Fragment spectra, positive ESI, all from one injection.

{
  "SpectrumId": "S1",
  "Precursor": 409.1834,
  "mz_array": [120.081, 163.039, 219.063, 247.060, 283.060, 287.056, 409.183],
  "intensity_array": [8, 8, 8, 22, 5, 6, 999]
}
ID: Fragments with one fitting formula: 120.081 C8H10N+. Often a marker: 120.081 (phenylalanine immonium); isomers are possible. No confident formula. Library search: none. CE 27.5.

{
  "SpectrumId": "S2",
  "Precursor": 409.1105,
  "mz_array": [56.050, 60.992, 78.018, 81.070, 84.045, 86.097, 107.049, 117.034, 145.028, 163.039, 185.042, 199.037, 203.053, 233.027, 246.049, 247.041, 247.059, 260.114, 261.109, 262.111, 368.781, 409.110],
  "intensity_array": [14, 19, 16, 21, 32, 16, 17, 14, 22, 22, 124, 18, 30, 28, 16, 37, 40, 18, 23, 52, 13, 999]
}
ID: Fragments with one fitting formula: 107.049 C7H7O+, 84.045 C4H6NO+, 81.070 C6H9+. Often a marker: 84.045 (glutamate or glutamine fragment); isomers are possible. No confident formula. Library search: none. CE 27.5.

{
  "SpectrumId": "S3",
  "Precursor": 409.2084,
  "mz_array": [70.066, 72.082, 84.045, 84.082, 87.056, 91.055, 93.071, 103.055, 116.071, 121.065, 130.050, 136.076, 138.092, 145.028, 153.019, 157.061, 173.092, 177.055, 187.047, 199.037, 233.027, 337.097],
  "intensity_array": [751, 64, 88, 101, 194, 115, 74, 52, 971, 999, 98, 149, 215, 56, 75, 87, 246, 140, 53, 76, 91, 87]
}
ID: Fragments with one fitting formula: 173.092 C7H13N2O3+, 157.061 C6H9N2O3+, 138.092 C8H12NO+, 136.076 C8H10NO+, 130.050 C5H8NO3+, 121.065 C8H9O+, 116.071 C5H10NO2+, 103.055 C8H7+. No confident formula. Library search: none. CE 27.5.

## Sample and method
Organism listed for the study: Persicaria chinensis
Instrument: Q Exactive
Title: Reference metabolome of Persicaria chinensis, several tissues, redundant spectra removed
